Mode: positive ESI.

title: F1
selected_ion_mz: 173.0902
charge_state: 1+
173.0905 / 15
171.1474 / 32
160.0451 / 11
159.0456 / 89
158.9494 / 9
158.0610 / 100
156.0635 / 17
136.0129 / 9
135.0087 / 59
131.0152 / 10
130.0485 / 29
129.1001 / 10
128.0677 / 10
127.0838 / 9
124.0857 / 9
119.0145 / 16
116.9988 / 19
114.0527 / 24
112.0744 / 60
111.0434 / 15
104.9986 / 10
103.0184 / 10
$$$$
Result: Best ion formula, uncertain: C7H13N2O3+. This spectrum alone may not be enough to confirm it. Much of the strong signal is not assigned to this ion. It comes off at 669 s. Energy setting: 11.

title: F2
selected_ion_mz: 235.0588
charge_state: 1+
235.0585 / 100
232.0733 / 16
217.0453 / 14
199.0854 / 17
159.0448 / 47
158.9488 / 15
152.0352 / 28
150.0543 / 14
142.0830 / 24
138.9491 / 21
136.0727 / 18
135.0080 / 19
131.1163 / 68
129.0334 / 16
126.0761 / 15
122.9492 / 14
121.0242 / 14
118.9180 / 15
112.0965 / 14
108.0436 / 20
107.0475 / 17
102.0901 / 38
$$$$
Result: No confident formula. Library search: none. It comes off at 650 s. Energy setting: 16.

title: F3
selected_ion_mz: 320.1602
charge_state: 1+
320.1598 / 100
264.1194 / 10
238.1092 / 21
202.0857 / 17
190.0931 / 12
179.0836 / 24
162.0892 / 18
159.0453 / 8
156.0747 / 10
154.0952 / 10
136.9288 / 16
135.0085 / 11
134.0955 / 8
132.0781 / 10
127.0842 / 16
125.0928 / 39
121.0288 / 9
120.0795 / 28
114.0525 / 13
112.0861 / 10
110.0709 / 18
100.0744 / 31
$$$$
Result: Small ions: 156.0747 C6H10N3O2+, 134.0955 C9H12N+, 120.0795 C8H10N+. Possible markers: 120.0795 (phenylalanine immonium). No confident formula. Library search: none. It comes off at 654 s. Energy setting: 23.

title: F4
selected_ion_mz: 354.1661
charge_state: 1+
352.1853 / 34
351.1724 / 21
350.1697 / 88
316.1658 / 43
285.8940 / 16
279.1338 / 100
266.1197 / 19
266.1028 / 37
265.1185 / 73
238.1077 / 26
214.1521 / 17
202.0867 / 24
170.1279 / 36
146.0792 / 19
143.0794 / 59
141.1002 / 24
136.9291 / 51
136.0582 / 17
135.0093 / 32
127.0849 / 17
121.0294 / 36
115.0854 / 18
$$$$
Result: Neutral losses: C2H5NO2 to 279.1338. Small ions: 146.0792 C6H12NO3+, 143.0794 C6H11N2O2+, 115.0854 C5H11N2O+. No confident formula. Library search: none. It comes off at 655 s. Energy setting: 26.

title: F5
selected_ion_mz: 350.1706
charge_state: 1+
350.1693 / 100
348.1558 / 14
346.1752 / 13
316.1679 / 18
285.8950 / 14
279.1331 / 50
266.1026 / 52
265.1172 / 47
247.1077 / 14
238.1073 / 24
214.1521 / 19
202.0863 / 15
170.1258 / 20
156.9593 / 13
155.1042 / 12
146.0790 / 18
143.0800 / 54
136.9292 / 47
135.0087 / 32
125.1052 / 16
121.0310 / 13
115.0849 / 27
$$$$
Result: Small ions: 146.0790 C6H12NO3+, 143.0800 C6H11N2O2+, 115.0849 C5H11N2O+. No confident formula. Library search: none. It comes off at 647 s. Energy setting: 26.

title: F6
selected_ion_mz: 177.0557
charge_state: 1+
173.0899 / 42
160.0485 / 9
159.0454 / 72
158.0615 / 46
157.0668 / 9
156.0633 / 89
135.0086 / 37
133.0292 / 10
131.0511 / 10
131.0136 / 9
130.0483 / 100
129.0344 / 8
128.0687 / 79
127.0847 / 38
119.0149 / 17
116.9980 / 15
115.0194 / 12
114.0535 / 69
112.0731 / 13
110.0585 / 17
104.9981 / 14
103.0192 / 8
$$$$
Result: Probably not a sample metabolite as such: iron adduct ion, FeC6H17O2+. A better scan would help confirm this. Confidence 0.83. It comes off at 651 s. Energy setting: 11.7.

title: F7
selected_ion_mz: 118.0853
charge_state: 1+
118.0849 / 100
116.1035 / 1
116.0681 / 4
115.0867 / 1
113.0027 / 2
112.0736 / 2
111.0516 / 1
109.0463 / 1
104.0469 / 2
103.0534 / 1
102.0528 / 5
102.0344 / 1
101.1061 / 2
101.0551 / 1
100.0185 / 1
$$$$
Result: Composition C5H12NO2+; not identified further. A better scan would help confirm this. It comes off at 646 s. Energy setting: 7.

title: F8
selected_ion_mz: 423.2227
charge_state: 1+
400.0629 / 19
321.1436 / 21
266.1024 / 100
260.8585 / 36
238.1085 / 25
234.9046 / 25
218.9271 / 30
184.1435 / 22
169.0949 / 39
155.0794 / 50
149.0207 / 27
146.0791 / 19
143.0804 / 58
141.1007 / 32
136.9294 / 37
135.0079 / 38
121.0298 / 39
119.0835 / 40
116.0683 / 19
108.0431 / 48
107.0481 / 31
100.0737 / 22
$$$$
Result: Small ions: 146.0791 C6H12NO3+, 143.0804 C6H11N2O2+. No confident formula. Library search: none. It comes off at 657 s. Energy setting: 31.

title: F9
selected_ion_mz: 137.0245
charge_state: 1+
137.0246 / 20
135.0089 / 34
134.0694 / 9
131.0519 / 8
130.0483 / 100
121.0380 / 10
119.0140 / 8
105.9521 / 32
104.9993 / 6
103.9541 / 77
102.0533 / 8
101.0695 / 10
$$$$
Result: No confident formula. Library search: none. It comes off at 656 s. Energy setting: 8.5.

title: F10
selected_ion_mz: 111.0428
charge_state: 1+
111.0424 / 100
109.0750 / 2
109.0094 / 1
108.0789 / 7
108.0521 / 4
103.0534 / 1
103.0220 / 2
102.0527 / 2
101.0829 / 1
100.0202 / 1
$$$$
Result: No confident formula. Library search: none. It comes off at 646 s. Energy setting: 6.

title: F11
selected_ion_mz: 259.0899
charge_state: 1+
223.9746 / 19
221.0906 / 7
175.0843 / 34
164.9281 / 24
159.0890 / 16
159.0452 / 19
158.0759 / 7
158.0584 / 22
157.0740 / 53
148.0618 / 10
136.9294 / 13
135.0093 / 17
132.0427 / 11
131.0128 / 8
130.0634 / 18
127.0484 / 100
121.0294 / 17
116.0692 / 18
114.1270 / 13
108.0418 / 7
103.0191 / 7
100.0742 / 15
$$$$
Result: Best ion formula, uncertain: C10H15N2O6+. A better scan would help confirm this. It comes off at 656 s. Energy setting: 18.

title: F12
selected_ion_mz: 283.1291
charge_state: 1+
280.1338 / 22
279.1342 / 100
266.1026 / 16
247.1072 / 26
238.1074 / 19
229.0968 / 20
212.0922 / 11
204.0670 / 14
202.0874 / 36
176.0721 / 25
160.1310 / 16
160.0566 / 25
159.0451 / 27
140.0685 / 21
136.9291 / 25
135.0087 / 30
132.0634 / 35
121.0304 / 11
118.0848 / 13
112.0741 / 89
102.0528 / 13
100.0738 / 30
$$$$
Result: Best ion formula, uncertain: C10H23N2O5S+. A better scan would help confirm this. It comes off at 668 s. Energy setting: 20.

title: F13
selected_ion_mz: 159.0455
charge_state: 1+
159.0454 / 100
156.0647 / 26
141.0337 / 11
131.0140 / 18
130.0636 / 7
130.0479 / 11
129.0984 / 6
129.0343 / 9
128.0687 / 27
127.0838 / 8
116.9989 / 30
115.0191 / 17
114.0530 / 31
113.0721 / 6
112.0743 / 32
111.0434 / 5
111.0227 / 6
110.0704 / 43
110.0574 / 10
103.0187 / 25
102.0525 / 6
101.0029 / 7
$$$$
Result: Best ion formula, uncertain: C7H11O2S+. May be an in-source fragment. Much of the strong signal is not assigned to this ion. It comes off at 650 s. Energy setting: 10.

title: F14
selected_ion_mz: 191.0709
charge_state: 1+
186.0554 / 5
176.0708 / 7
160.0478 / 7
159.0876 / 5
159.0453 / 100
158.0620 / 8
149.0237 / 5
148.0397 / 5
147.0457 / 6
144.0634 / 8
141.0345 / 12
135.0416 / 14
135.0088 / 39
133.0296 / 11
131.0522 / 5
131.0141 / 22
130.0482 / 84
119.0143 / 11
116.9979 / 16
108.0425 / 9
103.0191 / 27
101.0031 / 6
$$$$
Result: Probably not a sample metabolite as such: iron adduct ion, FeC7H19O2+. Confidence 0.67. It comes off at 648 s. Energy setting: 13.

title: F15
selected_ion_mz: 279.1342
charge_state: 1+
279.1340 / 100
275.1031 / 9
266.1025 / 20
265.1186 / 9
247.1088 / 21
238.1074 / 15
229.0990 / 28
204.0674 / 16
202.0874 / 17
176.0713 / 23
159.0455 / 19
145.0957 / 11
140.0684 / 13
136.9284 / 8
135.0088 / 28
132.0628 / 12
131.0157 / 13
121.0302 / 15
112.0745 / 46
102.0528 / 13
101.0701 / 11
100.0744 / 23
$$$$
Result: Neutral losses: CH4O to 247.1088. Small ions: 145.0957 C6H13N2O2+, 101.0701 C4H9N2O+. No confident formula. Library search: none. It comes off at 663 s. Energy setting: 20.

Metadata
Organism or sample type: Homo sapiens
MS platform: Agilent 6550 QTOF
Method: HILIC positive mode
Material: follicular fluid
This injection: fertility status: Control; sample source: Follicular fluid
Dataset: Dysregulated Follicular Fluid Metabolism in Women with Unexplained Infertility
